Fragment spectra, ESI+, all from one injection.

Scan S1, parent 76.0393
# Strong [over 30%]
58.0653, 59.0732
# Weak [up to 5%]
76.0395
Composition C2H6NO2+; not identified further. Much of the strong signal is not assigned to this ion.

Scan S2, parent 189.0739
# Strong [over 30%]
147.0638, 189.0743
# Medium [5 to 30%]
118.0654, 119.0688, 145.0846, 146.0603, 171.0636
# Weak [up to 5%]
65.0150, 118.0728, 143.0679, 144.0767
Likely siloxane background ion.

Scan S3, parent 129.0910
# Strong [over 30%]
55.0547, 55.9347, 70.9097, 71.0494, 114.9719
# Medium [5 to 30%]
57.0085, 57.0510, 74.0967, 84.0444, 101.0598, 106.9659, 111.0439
C7H13O2+; most likely C7H12O2 as [M+H]+. No structure assigned. Much of the strong signal is not assigned to this ion.

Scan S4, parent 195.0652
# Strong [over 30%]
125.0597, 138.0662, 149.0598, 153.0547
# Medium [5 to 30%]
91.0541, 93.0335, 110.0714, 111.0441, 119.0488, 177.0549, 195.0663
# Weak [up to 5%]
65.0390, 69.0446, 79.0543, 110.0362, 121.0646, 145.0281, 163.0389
[M+H]+ of C10H10O4; a weak lead is Vanillin acetate, COc1cc(C=O)ccc1OC(C)=O or something close to it.
Peak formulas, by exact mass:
91.0541 C7H7+ (C3H4O4 lost)
93.0335 C6H5O+ (C4H6O3 lost)
111.0441 C6H7O2+ (C4H4O2 lost)
119.0488 C8H7O+ (C2H4O3 lost)
125.0597 C7H9O2+ (C3H2O2 lost)
149.0598 C9H9O2+ (CH2O2 lost)
153.0547 C8H9O3+ (C2H2O lost)
177.0549 C10H9O3+ (H2O lost)
195.0663 C10H11O4+ precursor
Structure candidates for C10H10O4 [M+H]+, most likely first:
Vanillin acetate, COc1cc(C=O)ccc1OC(C)=O (0.37)
(5-formyl-2-methoxyphenyl) acetate, COc1ccc(C=O)cc1OC(C)=O (0.07)
none of these (0.56)

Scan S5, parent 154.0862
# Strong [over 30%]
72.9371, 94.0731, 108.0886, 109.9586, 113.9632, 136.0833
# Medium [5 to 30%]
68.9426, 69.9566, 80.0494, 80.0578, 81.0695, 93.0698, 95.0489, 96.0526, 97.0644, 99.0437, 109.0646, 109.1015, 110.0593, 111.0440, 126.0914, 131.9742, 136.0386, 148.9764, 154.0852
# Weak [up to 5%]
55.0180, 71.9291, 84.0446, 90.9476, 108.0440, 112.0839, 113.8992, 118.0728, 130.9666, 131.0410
Tentative composition C8H12NO2+. Much of the strong signal is not assigned to this ion.

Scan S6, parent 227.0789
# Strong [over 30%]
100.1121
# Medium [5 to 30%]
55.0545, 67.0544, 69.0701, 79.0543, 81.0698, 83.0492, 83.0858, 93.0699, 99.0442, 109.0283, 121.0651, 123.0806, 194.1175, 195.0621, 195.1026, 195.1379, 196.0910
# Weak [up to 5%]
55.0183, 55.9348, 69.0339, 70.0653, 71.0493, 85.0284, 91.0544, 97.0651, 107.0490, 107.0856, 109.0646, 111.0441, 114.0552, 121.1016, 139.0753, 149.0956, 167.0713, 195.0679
By mass alone: 123.0806 C8H11O+, 121.0651 C8H9O+, 109.0283 C6H5O2+, 99.0442 C5H7O2+, 93.0699 C7H9+, 83.0492 C5H7O+, 81.0698 C6H9+, 79.0543 C6H7+, 69.0701 C5H9+, 67.0544 C5H7+, 55.0545 C4H7+. Candidate ion formulas, none certain: C6H16N2O5P+ 0.08.

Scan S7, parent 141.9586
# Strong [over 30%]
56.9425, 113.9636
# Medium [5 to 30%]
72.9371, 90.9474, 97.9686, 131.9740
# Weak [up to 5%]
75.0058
Likely inorganic or metal-containing ion.

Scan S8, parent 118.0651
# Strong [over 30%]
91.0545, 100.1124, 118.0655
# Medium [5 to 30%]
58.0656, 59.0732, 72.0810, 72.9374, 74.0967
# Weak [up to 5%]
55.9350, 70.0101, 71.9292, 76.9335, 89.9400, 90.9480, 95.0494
Composition C8H8N+; not identified further.

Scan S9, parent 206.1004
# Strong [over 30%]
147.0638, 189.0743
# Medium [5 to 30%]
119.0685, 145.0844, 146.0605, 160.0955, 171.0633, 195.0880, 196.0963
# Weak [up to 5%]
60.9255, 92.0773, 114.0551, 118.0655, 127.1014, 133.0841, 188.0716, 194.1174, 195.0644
Likely magnesium adduct ion: MgC8H17NO2Na+.

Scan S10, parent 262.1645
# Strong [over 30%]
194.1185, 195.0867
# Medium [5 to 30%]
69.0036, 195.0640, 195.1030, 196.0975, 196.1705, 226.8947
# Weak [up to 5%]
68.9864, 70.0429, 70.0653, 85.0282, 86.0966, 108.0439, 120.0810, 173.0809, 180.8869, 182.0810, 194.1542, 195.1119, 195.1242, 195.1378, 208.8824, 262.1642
Tentative composition C12H24NO5+. The call may need more than this one scan.
Peak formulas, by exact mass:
194.1185 C11H16NO2+ (CH8O3 lost)
196.0975 C10H14NO3+ (C2H10O2 lost)
262.1642 C12H24NO5+ precursor
Structure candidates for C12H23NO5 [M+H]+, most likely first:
CC(C)CC(NC(=O)C(O)C(C)(C)CO)C(=O)O (0.09)
CCC(C)C(NC(=O)C(O)C(C)(C)CO)C(=O)O (in silico) (0.03)
none of these (0.88)

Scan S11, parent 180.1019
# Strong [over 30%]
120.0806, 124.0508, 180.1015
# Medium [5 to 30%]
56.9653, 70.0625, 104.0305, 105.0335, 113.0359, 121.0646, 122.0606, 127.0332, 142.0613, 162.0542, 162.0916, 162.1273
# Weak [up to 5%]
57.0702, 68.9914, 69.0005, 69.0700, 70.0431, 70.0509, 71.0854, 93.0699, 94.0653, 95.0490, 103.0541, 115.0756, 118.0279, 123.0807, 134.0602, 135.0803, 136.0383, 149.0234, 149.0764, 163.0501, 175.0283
C10H14NO2+; most likely C10H13NO2 as [M+H]+. No structure assigned.
Peak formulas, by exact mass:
105.0335 C7H5O+ (C3H9NO lost)
120.0806 C8H10N+ (C2H4O2 lost)
121.0646 C8H9O+ (C2H5NO lost)
122.0606 C7H8NO+ (C3H6O lost)
135.0803 C9H11O+ (CH3NO lost)
162.0916 C10H12NO+ (H2O lost)
180.1015 C10H14NO2+ precursor
Structure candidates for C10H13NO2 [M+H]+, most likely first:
Methyl l-phenylalaninate, COC(=O)C(N)Cc1ccccc1 (0.26)
none of these (0.74)

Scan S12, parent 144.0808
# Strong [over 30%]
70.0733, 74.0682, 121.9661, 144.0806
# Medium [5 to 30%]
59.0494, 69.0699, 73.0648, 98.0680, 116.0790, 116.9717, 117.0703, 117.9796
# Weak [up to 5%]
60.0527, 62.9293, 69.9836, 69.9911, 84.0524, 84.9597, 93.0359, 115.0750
Tentative composition C10H10N+. The call may need more than this one scan. Much of the strong signal is not assigned to this ion.

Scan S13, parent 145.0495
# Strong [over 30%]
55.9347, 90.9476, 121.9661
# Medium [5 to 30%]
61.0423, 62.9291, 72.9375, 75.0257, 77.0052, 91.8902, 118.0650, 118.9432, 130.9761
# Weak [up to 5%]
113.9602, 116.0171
Tentative composition C6H9O4+. Much of the strong signal is not assigned to this ion.

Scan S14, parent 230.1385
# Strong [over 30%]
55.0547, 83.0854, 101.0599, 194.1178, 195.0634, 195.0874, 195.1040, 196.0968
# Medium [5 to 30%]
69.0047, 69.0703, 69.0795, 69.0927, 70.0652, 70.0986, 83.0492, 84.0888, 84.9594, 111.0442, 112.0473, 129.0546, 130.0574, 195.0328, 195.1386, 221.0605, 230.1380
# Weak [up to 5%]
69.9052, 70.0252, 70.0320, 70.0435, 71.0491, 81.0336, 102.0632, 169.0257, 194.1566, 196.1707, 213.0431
Composition C11H20NO4+; not identified further.
Peak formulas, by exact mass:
55.0547 C4H7+ (C7H13NO4 lost)
69.0703 C5H9+ (C6H11NO4 lost)
70.0652 C4H8N+ (C7H12O4 lost)
71.0491 C4H7O+ (C7H13NO3 lost)
83.0492 C5H7O+ (C6H13NO3 lost)
83.0854 C6H11+ (C5H9NO4 lost)
101.0599 C5H9O2+ (C6H11NO2 lost)
111.0442 C6H7O2+ (C5H13NO2 lost)
129.0546 C6H9O3+ (C5H11NO lost)
194.1178 C11H16NO2+ (2 H2O lost)
196.0968 C10H14NO3+ (CH6O lost)
230.1380 C11H20NO4+ precursor

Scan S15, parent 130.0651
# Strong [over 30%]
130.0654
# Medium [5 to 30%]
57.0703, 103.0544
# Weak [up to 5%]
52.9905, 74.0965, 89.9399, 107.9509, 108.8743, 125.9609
Tentative composition C9H8N+.

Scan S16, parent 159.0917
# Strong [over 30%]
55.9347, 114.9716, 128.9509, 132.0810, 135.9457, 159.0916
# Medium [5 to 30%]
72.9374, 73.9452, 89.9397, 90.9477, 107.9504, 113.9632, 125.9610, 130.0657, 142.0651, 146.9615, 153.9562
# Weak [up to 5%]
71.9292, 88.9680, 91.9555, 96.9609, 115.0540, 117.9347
Likely inorganic or metal-containing ion.
